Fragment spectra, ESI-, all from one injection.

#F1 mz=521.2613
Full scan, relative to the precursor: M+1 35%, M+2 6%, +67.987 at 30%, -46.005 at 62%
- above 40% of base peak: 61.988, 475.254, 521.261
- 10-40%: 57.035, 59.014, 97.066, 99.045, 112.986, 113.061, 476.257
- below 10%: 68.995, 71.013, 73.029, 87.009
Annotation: Tentative composition C24H41O12-. Another ion of the same compound would help confirm this. RT = 1.8 min CE 28.
Assigned peaks: 521.261 C24H41O12- (precursor); 475.254 C23H39O10- (CH2O2 lost); 113.061 C6H9O2-; 99.045 C5H7O2-; 97.066 C6H9O-; 87.009 C3H3O3-; 73.029 C3H5O2-; 71.013 C3H3O2-; 59.014 C2H3O2-; 57.035 C3H5O-

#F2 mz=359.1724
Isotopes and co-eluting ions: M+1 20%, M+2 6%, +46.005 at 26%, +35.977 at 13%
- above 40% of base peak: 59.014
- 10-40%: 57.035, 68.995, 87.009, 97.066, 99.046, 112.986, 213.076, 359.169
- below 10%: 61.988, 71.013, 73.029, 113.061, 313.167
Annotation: Fragments with one fitting formula: 113.061 C6H9O2-, 99.046 C5H7O2-, 97.066 C6H9O-, 87.009 C3H3O3-, 73.029 C3H5O2-, 59.014 C2H3O2-, 57.035 C3H5O-. Formula candidates: C18H23N4O4- (score 0.16, explains 81%). RT = 1.8 min CE 28.

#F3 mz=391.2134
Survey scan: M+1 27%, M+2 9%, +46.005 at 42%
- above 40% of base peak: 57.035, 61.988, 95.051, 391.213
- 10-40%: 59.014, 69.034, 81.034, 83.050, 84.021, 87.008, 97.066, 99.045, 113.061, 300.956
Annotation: Tentative composition C22H31O6-. RT = 2.0 min CE 28.
Assigned peaks: 391.213 C22H31O6- (precursor); 113.061 C6H9O2-; 99.045 C5H7O2-; 97.066 C6H9O-; 95.051 C6H7O-; 87.008 C3H3O3-; 83.050 C5H7O-; 81.034 C5H5O-; 59.014 C2H3O2-; 57.035 C3H5O-

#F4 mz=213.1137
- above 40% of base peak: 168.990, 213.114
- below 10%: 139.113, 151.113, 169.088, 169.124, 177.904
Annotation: Composition C11H17O4-; not identified further. This scan alone may not settle the call. The spectrum may be mixed. RT = 1.9 min CE 28.

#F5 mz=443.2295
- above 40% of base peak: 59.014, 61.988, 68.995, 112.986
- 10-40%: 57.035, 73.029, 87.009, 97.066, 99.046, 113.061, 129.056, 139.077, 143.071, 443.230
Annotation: Tentative composition C22H35O9-. The spectrum may be mixed. RT = 1.8 min CE 28.
Assigned peaks: 443.230 C22H35O9- (precursor); 143.071 C7H11O3-; 139.077 C8H11O2-; 129.056 C6H9O3-; 113.061 C6H9O2-; 99.046 C5H7O2-; 97.066 C6H9O-; 87.009 C3H3O3-; 73.029 C3H5O2-; 59.014 C2H3O2-; 57.035 C3H5O-

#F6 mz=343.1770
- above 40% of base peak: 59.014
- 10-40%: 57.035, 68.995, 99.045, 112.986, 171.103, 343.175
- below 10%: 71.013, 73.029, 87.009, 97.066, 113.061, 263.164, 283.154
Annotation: Tentative composition C17H27O7-. Another ion of the same compound would help confirm this. The spectrum may be mixed. RT = 1.8 min CE 28.
Assigned peaks: 343.175 C17H27O7- (precursor); 171.103 C9H15O3-; 113.061 C6H9O2-; 99.045 C5H7O2-; 97.066 C6H9O-; 87.009 C3H3O3-; 73.029 C3H5O2-; 71.013 C3H3O2-; 59.014 C2H3O2-; 57.035 C3H5O-

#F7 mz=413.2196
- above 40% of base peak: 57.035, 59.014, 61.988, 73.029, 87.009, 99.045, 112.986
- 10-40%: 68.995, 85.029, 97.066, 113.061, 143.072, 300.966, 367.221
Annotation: Tentative composition C21H33O8-. Another ion of the same compound would help confirm this. The spectrum may be mixed. RT = 1.9 min CE 28.
Assigned peaks: 143.072 C7H11O3-; 113.061 C6H9O2-; 99.045 C5H7O2-; 97.066 C6H9O-; 87.009 C3H3O3-; 85.029 C4H5O2-; 73.029 C3H5O2-; 59.014 C2H3O2-; 57.035 C3H5O-

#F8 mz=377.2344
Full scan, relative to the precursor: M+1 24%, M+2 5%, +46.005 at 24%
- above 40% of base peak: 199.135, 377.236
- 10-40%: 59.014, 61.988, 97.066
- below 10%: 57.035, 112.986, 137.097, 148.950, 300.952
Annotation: Tentative composition C22H33O5-. RT = 2.1 min CE 28.
Assigned peaks: 377.236 C22H33O5- (precursor); 199.135 C11H19O3-; 137.097 C9H13O-; 97.066 C6H9O-; 59.014 C2H3O2-; 57.035 C3H5O-

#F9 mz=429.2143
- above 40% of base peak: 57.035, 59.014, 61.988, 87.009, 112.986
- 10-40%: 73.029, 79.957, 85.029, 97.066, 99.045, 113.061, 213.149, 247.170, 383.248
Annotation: Tentative composition C21H33O9-. Another ion of the same compound would help confirm this. The spectrum may be mixed. RT = 2.0 min CE 28.
Assigned peaks: 247.170 C16H23O2-; 213.149 C12H21O3-; 113.061 C6H9O2-; 99.045 C5H7O2-; 97.066 C6H9O-; 87.009 C3H3O3-; 85.029 C4H5O2-; 73.029 C3H5O2-; 59.014 C2H3O2-; 57.035 C3H5O-

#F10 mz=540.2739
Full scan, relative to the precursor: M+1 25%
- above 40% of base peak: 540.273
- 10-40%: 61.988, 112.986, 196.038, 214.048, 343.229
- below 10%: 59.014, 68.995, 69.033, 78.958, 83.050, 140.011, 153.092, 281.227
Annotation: Tentative composition C27H43NO8P-. The call may need more than this one scan. RT = 2.1 min CE 28.
Assigned peaks: 540.273 C27H43NO8P- (precursor); 343.229 C22H31O3-; 281.227 C21H29-; 196.038 C5H11NO5P-; 153.092 C9H13O2-; 140.011 C2H7NO4P-; 83.050 C5H7O-; 78.958 O3P-; 59.014 C2H3O2-

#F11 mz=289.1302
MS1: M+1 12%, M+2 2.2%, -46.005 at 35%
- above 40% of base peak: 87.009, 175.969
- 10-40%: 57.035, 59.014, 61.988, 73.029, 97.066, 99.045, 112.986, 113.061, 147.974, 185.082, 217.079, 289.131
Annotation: Tentative composition C13H21O7-. This scan alone may not settle the call. RT = 2.1 min CE 28.
Assigned peaks: 289.131 C13H21O7- (precursor); 185.082 C9H13O4-; 113.061 C6H9O2-; 99.045 C5H7O2-; 97.066 C6H9O-; 87.009 C3H3O3-; 73.029 C3H5O2-; 59.014 C2H3O2-; 57.035 C3H5O-

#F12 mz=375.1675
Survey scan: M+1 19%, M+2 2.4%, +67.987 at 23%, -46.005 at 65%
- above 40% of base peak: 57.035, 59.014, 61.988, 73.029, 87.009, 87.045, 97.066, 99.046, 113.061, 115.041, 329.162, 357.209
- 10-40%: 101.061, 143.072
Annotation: Tentative composition C17H27O9-. This scan alone may not settle the call. RT = 1.8 min CE 28.
Assigned peaks: 329.162 C16H25O7- (CH2O2 lost); 143.072 C7H11O3-; 115.041 C5H7O3-; 113.061 C6H9O2-; 101.061 C5H9O2-; 99.046 C5H7O2-; 97.066 C6H9O-; 87.045 C4H7O2-; 87.009 C3H3O3-; 73.029 C3H5O2-; 59.014 C2H3O2-; 57.035 C3H5O-

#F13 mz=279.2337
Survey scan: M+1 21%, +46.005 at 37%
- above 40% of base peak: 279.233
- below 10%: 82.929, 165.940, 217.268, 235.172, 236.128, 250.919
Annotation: Tentative composition C18H31O2-. RT = 2.1 min CE 28.

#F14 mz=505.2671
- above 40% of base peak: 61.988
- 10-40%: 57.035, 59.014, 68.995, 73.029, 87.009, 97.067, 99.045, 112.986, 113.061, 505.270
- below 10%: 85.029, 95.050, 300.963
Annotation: Fragments with one fitting formula: 113.061 C6H9O2-, 99.045 C5H7O2-, 97.067 C6H9O-, 95.050 C6H7O-, 87.009 C3H3O3-, 85.029 C4H5O2-, 59.014 C2H3O2-, 57.035 C3H5O-. The spectrum may be mixed. RT = 2.0 min CE 28.

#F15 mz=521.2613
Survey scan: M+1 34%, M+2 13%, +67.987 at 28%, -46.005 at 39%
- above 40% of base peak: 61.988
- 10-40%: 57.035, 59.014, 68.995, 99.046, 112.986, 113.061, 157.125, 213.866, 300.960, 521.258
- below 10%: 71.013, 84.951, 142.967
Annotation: Tentative composition C24H41O12-. The call may need more than this one scan. Some main peaks are unassigned, so the spectrum may be mixed. RT = 2.1 min CE 28.

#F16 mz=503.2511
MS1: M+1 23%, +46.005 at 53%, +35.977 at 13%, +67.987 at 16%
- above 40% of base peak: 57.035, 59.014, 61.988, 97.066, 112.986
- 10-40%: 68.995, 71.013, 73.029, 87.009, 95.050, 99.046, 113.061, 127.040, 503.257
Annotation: Tentative composition C24H39O11-. Another ion of the same compound would help confirm this. RT = 1.8 min CE 28.
Assigned peaks: 127.040 C6H7O3-; 113.061 C6H9O2-; 99.046 C5H7O2-; 97.066 C6H9O-; 95.050 C6H7O-; 87.009 C3H3O3-; 73.029 C3H5O2-; 71.013 C3H3O2-; 59.014 C2H3O2-; 57.035 C3H5O-

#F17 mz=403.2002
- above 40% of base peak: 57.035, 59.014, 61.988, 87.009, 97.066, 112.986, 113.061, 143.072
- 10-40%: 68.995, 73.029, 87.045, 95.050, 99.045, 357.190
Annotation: Fragments with one fitting formula: 143.072 C7H11O3-, 113.061 C6H9O2-, 99.045 C5H7O2-, 97.066 C6H9O-, 95.050 C6H7O-, 87.045 C4H7O2-, 87.009 C3H3O3-, 59.014 C2H3O2-, 57.035 C3H5O-. The spectrum may be mixed. RT = 1.8 min CE 28.

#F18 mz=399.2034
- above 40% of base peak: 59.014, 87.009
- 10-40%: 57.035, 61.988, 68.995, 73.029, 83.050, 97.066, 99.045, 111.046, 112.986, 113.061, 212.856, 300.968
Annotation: Tentative composition C20H31O8-. Another ion of the same compound would help confirm this. The spectrum may be mixed. RT = 1.9 min CE 28.
Assigned peaks: 113.061 C6H9O2-; 111.046 C6H7O2-; 99.045 C5H7O2-; 97.066 C6H9O-; 87.009 C3H3O3-; 83.050 C5H7O-; 73.029 C3H5O2-; 59.014 C2H3O2-; 57.035 C3H5O-

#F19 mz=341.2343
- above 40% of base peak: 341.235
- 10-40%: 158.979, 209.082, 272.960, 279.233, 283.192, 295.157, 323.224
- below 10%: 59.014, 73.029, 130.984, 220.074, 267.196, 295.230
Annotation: Tentative composition C19H33O5-. This scan alone may not settle the call. The spectrum may be mixed. RT = 2.1 min CE 28.

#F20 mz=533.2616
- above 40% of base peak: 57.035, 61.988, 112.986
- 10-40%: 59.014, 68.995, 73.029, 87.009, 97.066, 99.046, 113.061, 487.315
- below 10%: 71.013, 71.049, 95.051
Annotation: Tentative composition C25H41O12-. Another ion of the same compound would help confirm this. The spectrum may be mixed. RT = 1.9 min CE 28.

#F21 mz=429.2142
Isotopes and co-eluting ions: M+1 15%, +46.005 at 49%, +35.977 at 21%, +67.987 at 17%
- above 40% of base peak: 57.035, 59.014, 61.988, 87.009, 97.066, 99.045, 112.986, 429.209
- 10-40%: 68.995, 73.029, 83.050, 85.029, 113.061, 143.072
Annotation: Fragments with one fitting formula: 143.072 C7H11O3-, 113.061 C6H9O2-, 99.045 C5H7O2-, 97.066 C6H9O-, 87.009 C3H3O3-, 85.029 C4H5O2-, 59.014 C2H3O2-, 57.035 C3H5O-. RT = 1.9 min CE 28.

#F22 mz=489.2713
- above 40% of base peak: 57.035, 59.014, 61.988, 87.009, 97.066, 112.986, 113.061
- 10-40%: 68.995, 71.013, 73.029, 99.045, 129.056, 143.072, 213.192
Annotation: Fragments with one fitting formula: 143.072 C7H11O3-, 129.056 C6H9O3-, 113.061 C6H9O2-, 99.045 C5H7O2-, 97.066 C6H9O-, 87.009 C3H3O3-, 73.029 C3H5O2-, 59.014 C2H3O2-, 57.035 C3H5O-. The spectrum may be mixed. RT = 1.8 min CE 28.

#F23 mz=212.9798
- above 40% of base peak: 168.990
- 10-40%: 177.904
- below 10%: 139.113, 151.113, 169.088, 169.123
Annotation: [M-H]- of C4HF7O2; probably PFBA, O=C(O)C(F)(F)C(F)(F)C(F)(F)F or a near isomer. The spectrum may be mixed. RT = 2.1 min CE 28.
Ranked candidates for C4HF7O2 [M-H]-: PFBA, O=C(O)C(F)(F)C(F)(F)C(F)(F)F (0.48); other (0.52)
Assigned peaks: 168.990 C3F7- (CO2 lost)

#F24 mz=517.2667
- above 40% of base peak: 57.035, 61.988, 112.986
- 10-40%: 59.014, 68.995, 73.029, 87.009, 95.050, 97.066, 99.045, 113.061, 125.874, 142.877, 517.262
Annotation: Tentative composition C25H41O11-. The spectrum may be mixed. RT = 1.9 min CE 28.
Assigned peaks: 517.262 C25H41O11- (precursor); 113.061 C6H9O2-; 99.045 C5H7O2-; 97.066 C6H9O-; 95.050 C6H7O-; 87.009 C3H3O3-; 73.029 C3H5O2-; 59.014 C2H3O2-; 57.035 C3H5O-

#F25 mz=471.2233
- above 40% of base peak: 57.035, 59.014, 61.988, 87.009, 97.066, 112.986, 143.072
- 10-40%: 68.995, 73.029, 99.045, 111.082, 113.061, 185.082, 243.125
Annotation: Fragments with one fitting formula: 143.072 C7H11O3-, 113.061 C6H9O2-, 111.082 C7H11O-, 99.045 C5H7O2-, 97.066 C6H9O-, 87.009 C3H3O3-, 59.014 C2H3O2-, 57.035 C3H5O-. The spectrum may be mixed. RT = 1.8 min CE 28.

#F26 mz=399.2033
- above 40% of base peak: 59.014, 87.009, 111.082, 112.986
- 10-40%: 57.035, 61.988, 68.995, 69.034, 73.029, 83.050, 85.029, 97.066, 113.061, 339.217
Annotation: Fragments with one fitting formula: 113.061 C6H9O2-, 111.082 C7H11O-, 97.066 C6H9O-, 87.009 C3H3O3-, 85.029 C4H5O2-, 59.014 C2H3O2-, 57.035 C3H5O-. The spectrum may be mixed. RT = 2.0 min CE 28.

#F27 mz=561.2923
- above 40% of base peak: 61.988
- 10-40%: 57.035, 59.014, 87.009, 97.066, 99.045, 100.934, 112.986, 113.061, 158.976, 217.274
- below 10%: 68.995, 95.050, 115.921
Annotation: Fragments with one fitting formula: 113.061 C6H9O2-, 99.045 C5H7O2-, 97.066 C6H9O-, 95.050 C6H7O-, 87.009 C3H3O3-, 59.014 C2H3O2-, 57.035 C3H5O-. The spectrum may be mixed. RT = 2.0 min CE 28.

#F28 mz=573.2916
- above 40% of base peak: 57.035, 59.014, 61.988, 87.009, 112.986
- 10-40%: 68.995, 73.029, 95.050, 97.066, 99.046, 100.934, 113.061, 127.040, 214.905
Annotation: Tentative composition C28H45O12-. Another ion of the same compound would help confirm this. The spectrum may be mixed. RT = 1.9 min CE 28.
Assigned peaks: 127.040 C6H7O3-; 113.061 C6H9O2-; 99.046 C5H7O2-; 97.066 C6H9O-; 95.050 C6H7O-; 87.009 C3H3O3-; 73.029 C3H5O2-; 59.014 C2H3O2-; 57.035 C3H5O-

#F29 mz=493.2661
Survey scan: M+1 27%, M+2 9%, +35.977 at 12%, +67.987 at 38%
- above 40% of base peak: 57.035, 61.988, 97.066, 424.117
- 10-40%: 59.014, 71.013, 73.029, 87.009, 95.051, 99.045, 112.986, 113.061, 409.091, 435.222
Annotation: Fragments with one fitting formula: 113.061 C6H9O2-, 99.045 C5H7O2-, 97.066 C6H9O-, 95.051 C6H7O-, 87.009 C3H3O3-, 59.014 C2H3O2-, 57.035 C3H5O-. RT = 1.8 min CE 28.

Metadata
Sample origin: Mus musculus
Instrument: Thermo Q Exactive HF hybrid Orbitrap
Medium: standard chow diet
Material: liver
Project: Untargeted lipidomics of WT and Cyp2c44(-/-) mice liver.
